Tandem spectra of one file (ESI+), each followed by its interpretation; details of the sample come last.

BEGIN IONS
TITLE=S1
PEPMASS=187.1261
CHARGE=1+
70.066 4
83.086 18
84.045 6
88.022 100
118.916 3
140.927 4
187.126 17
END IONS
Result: Small ions: 83.086 C6H11+. No formula scored well. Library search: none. tR 10.6 min.

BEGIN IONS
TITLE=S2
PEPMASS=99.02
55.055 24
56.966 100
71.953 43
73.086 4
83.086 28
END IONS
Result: No formula scored well. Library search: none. tR 10.7 min.

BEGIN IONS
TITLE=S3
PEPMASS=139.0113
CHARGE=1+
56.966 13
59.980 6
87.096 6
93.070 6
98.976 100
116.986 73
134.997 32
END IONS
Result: Reads as inorganic or metal-containing ion. tR 10.7 min.

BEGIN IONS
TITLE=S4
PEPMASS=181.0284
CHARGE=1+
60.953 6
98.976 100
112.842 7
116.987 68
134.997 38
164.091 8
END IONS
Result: Reads as inorganic or metal-containing ion. tR 10.8 min.

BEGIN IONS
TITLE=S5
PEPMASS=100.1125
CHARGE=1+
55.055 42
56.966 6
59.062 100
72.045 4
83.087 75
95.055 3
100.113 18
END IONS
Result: Small ions: 83.087 C6H11+, 55.055 C4H7+. No formula scored well. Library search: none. tR 10.8 min.

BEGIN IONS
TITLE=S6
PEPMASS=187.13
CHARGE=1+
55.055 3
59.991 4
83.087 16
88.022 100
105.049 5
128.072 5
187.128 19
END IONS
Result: No formula scored well. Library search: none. tR 10.8 min.

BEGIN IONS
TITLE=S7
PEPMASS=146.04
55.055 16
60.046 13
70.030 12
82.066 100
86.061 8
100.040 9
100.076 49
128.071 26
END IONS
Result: Small ions: 86.061 C4H8NO+, 70.030 C3H4NO+, 60.046 C2H6NO+, 55.055 C4H7+. No formula scored well. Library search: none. tR 10.9 min.

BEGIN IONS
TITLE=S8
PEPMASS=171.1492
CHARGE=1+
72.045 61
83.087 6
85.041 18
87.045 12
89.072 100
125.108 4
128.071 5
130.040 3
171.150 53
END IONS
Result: Small ions: 89.072 C3H9N2O+, 85.041 C3H5N2O+, 83.087 C6H11+, 72.045 C3H6NO+. No formula scored well. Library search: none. tR 10.9 min.

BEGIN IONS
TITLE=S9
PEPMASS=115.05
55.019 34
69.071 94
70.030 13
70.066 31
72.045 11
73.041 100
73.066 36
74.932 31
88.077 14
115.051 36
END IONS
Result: Small ions: 73.041 C2H5N2O+, 72.045 C3H6NO+, 70.030 C3H4NO+, 55.019 C3H3O+. No formula scored well. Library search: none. tR 10.9 min.

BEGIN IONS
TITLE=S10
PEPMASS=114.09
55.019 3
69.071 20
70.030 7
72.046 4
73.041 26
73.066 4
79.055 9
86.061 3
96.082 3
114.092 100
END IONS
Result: Small ions: 86.061 C4H8NO+. No formula scored well. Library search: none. tR 10.9 min.

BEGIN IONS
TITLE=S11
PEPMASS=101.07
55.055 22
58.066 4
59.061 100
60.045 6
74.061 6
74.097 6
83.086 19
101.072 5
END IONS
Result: Small ions: 74.061 C3H8NO+, 60.045 C2H6NO+, 59.061 C2H7N2+. No formula scored well. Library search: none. tR 11.0 min.

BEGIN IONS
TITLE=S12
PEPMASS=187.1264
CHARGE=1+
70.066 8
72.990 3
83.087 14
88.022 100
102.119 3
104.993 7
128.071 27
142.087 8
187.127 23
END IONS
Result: Small ions: 83.087 C6H11+, 70.066 C4H8N+. No formula scored well. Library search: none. tR 11.0 min.

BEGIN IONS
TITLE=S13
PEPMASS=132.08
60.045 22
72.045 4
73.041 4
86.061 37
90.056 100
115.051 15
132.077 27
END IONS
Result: No formula scored well. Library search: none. tR 11.0 min.

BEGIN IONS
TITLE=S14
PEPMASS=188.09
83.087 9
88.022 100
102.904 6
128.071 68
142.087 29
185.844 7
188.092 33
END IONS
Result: No formula scored well. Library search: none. tR 11.0 min.

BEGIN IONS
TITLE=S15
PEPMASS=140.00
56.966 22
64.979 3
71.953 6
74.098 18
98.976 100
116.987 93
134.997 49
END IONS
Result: Reads as inorganic or metal-containing ion. tR 11.1 min.

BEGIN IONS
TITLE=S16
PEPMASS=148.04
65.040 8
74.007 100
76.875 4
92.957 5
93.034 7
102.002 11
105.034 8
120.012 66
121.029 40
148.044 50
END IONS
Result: Small ions: 93.034 C6H5O+, 65.040 C5H5+. No formula scored well. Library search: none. tR 11.1 min.

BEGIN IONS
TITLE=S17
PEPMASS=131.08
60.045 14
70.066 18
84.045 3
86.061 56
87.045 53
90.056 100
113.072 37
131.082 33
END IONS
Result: No formula scored well. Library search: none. tR 11.1 min.

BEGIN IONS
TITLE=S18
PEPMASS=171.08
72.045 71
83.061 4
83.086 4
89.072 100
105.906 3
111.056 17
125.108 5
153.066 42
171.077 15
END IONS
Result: No formula scored well. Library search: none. tR 11.1 min.

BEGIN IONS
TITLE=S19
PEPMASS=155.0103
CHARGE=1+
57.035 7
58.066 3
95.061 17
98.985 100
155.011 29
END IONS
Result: Small ions: 57.035 C3H5O+. No formula scored well. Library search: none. tR 11.2 min.

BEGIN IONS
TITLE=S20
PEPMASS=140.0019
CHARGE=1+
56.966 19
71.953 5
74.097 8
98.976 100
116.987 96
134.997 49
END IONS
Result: Reads as inorganic or metal-containing ion. tR 11.3 min.

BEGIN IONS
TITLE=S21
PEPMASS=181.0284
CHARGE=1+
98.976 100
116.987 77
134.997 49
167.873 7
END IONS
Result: Likely calcium adduct ion: CaC9H10Na+. tR 11.3 min.

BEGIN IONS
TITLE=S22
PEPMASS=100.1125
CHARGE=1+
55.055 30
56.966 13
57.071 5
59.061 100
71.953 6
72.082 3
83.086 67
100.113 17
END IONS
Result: Small ions: 83.086 C6H11+, 55.055 C4H7+. No formula scored well. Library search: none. tR 11.3 min.

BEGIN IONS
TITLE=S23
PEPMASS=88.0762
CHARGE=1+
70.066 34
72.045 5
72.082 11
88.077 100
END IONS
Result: Small ions: 72.082 C4H10N+, 72.045 C3H6NO+, 70.066 C4H8N+. No formula scored well. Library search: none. tR 11.4 min.

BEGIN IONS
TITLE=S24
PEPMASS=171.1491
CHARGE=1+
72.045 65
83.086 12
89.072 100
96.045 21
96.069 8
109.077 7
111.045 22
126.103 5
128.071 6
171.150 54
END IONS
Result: Small ions: 89.072 C3H9N2O+, 83.086 C6H11+, 72.045 C3H6NO+. No formula scored well. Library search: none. tR 11.4 min.

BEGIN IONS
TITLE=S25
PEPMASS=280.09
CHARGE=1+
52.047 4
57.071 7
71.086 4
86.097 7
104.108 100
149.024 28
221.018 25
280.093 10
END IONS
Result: Small ions: 86.097 C5H12N+, 57.071 C4H9+. No formula scored well. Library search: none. tR 11.4 min.

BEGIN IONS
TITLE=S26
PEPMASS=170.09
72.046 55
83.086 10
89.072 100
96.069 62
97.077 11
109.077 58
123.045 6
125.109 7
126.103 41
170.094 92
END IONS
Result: Small ions: 125.109 C7H13N2+, 89.072 C3H9N2O+, 72.046 C3H6NO+. No formula scored well. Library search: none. tR 11.5 min.

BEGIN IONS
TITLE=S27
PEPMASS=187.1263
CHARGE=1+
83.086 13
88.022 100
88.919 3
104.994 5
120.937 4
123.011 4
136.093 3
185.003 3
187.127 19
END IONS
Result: Small ions: 83.086 C6H11+. No formula scored well. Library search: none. tR 11.5 min.

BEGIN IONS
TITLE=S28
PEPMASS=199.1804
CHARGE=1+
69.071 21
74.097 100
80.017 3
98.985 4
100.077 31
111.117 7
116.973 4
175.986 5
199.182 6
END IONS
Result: Small ions: 111.117 C8H15+, 100.077 C5H10NO+, 74.097 C4H12N+, 69.071 C5H9+. No formula scored well. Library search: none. tR 11.6 min.

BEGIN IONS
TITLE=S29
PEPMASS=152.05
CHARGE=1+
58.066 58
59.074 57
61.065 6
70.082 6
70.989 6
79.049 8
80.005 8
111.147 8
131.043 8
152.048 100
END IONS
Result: Small ions: 61.065 C3H9O+, 58.066 C3H8N+. No formula scored well. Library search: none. tR 11.6 min.

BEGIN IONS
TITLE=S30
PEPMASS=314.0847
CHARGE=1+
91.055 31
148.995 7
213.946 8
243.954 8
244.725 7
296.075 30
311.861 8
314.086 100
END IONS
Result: Small ions: 91.055 C7H7+. No formula scored well. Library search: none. tR 11.6 min.

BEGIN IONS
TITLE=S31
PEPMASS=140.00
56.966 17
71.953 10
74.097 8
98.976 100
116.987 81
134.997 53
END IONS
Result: Reads as inorganic or metal-containing ion. tR 11.6 min.

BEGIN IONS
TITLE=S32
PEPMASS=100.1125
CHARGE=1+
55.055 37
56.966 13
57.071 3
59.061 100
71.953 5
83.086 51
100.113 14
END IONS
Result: Small ions: 83.086 C6H11+, 55.055 C4H7+. No formula scored well. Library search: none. tR 11.7 min.

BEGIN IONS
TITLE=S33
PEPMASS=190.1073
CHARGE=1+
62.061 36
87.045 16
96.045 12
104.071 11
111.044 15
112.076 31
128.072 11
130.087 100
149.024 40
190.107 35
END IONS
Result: Small ions: 128.072 C6H10NO2+, 112.076 C6H10NO+, 104.071 C4H10NO2+, 87.045 C4H7O2+, 62.061 C2H8NO+. No formula scored well. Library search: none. tR 11.8 min.

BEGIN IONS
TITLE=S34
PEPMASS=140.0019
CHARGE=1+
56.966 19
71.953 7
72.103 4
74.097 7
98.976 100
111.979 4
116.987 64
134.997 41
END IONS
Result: Reads as inorganic or metal-containing ion. tR 11.8 min.

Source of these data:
Sample origin: Microbacterium_sp
MS platform: Q Exactive
Preparation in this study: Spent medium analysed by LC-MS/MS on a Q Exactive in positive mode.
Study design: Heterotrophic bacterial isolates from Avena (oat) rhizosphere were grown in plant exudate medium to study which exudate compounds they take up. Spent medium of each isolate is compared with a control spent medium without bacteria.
This injection: method: Q Exactive, positive mode, LC-MS/MS; material: spent medium; strain: URHA0036; treatment: bacterial isolate incubation in plant exudates
Dataset: Avena isolates exudates uptake
